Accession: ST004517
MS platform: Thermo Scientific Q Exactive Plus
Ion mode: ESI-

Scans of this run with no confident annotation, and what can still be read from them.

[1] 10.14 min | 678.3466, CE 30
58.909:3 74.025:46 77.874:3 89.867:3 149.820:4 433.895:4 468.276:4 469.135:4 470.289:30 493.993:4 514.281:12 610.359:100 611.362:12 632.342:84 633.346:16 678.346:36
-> Mass differences fit CH2O2 to 632.342. Best ion formula, uncertain: C33H53NNaO12-. This ion alone may not settle the call. (p = 0.51)

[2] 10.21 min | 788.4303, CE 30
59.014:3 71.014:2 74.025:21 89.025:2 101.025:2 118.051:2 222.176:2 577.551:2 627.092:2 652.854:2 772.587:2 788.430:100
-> Fragments with one fitting formula: 101.025 C4H5O3-, 74.025 C2H4NO2-, 59.014 C2H3O2-. Commonly read as 74.025 (glycinate), though other structures fit. Formula: undetermined. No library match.

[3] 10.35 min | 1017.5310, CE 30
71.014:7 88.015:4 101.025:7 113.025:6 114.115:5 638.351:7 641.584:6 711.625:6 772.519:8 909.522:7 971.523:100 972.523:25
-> Mass differences fit CH2O2 to 971.523. Fragments with one fitting formula: 113.025 C5H5O3-, 101.025 C4H5O3-, 71.014 C3H3O2-. Formula: undetermined. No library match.

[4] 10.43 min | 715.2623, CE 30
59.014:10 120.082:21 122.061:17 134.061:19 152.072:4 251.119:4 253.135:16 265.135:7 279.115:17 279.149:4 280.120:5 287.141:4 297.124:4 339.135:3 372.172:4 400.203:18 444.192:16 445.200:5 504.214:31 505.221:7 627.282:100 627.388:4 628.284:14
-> Best ion formula, uncertain: C37H39N4O11-. (p = 0.58).
Ranked candidates for C37H40N4O11 [M-H]-: Bn-NCC-1, C=CC1=C(C)C(Cc2[nH]c(C3c4[nH]c(Cc5[nH]c(C=O)c(C)c5CCOC(=O)CC(=O)O)c(C)c4C(=O)C3C(=O)O)c(CCC(=O)O)c2C)NC1=O, p=22% | something else, p=78%

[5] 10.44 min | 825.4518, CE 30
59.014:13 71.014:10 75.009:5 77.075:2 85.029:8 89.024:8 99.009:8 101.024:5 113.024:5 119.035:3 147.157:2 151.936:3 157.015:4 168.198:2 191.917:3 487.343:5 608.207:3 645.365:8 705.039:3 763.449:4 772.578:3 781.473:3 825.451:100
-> Fragments with one fitting formula: 85.029 C4H5O2-, 71.014 C3H3O2-, 59.014 C2H3O2-. Formula: undetermined. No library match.

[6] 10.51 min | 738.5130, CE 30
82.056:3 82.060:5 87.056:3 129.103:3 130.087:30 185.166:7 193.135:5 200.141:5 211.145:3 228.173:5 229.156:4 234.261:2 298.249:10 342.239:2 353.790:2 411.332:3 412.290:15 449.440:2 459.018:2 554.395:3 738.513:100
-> Fragments with one fitting formula: 130.087 C6H12NO2-, 129.103 C6H13N2O-, 87.056 C3H7N2O-. Formula: undetermined. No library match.

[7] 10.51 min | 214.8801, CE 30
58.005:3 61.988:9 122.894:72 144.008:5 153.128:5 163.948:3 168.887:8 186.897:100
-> Likely inorganic or metal-containing ion. (p = 0.80) The spectrum may be mixed.

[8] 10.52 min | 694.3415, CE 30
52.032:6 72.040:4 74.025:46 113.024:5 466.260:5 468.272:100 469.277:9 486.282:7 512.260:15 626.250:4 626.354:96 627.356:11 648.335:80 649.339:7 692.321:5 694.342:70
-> Mass differences fit CH2O2 to 648.335. Fragments with one fitting formula: 113.024 C5H5O3-, 74.025 C2H4NO2-. Commonly read as 74.025 (glycinate), though other structures fit. Formula: undetermined. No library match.

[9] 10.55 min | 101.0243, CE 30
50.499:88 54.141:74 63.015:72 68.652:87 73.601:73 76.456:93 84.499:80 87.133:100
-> Ion formula C4H5O3-; adduct and structure open. Possibly formed in the source. Much of the strong signal is not assigned to this ion.

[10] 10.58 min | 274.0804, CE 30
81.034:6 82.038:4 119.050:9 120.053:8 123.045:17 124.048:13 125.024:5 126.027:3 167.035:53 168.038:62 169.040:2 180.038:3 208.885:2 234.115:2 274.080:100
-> Ion formula C15H13O5-; adduct and structure open. Likely class: Linear 1,3-diarylpropanoids. What was isolated is the M+1 isotope of that ion. (p = 0.95)

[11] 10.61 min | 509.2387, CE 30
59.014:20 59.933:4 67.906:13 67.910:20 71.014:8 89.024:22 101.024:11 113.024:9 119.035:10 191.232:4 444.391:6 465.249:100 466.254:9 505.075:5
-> Mass differences fit CO2 to 465.249. Best ion formula, uncertain: C26H37O10-. (p = 0.51)

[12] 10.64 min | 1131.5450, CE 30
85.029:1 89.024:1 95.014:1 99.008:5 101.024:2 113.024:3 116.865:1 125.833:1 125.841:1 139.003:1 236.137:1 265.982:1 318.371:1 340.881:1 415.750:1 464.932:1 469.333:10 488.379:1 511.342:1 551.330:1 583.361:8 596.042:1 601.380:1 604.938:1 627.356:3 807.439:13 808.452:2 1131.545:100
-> Mass differences fit C12H20O10 to 807.439. Fragments with one fitting formula: 113.024 C5H5O3-, 101.024 C4H5O3-, 99.008 C4H3O3-. Commonly read as 113.024 (hexuronic acid or hexose fragment), though other structures fit. Formula: undetermined. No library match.

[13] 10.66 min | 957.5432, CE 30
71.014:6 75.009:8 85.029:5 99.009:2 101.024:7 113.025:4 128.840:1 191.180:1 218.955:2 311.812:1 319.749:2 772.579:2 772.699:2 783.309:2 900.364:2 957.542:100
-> Best ion formula, uncertain: C49H81O18-. (p = 0.78)

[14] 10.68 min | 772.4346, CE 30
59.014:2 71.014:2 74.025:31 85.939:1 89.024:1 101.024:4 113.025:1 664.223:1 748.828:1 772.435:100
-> Fragments with one fitting formula: 101.024 C4H5O3-, 74.025 C2H4NO2-, 59.014 C2H3O2-. Commonly read as 74.025 (glycinate), though other structures fit. Formula: undetermined. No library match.

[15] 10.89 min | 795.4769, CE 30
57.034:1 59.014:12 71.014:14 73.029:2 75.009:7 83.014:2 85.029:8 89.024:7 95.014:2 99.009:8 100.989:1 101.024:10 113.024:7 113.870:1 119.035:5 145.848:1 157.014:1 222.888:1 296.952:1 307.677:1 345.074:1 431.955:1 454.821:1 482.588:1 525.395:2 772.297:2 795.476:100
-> Fragments with one fitting formula: 101.024 C4H5O3-, 71.014 C3H3O2-, 59.014 C2H3O2-. Formula: undetermined. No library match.

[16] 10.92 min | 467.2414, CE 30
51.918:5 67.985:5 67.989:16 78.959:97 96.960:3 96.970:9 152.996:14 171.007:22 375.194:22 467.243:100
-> Ion C21H40O9P-, likely [M-H]- of C21H41O9P; structure open. (p = 0.70)

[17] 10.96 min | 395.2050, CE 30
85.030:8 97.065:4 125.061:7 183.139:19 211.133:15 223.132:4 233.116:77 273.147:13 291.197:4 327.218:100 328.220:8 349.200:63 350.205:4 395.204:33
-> Mass differences fit CH2O2 to 349.200. Fragments with one fitting formula: 125.061 C7H9O2-, 85.030 C4H5O2-. Formula: undetermined. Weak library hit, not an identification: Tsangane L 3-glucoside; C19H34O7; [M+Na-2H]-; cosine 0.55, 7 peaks.

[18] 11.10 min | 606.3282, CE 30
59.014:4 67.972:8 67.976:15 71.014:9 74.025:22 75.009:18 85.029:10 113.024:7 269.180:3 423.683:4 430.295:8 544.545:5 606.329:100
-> Mass differences fit C6H8O6 to 430.295. Ion C32H48NO10-, likely [M-H]- of C32H49NO10; structure open. (p = 0.89).
Ranked candidates for C32H49NO10 [M-H]-: CC(CCC(=O)NCC(=O)O)C1CCC2C3CC=C4CC(OC5OC(C(=O)O)C(O)C(O)C5O)CCC4(C)C3CCC12C (in silico), p=17% | something else, p=83%

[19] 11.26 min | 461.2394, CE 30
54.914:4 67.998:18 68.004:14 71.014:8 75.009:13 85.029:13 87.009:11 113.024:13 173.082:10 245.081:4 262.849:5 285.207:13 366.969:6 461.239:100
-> Mass differences fit C6H8O6 to 285.207. Best ion formula, uncertain: C22H37O10-. (p = 0.65)
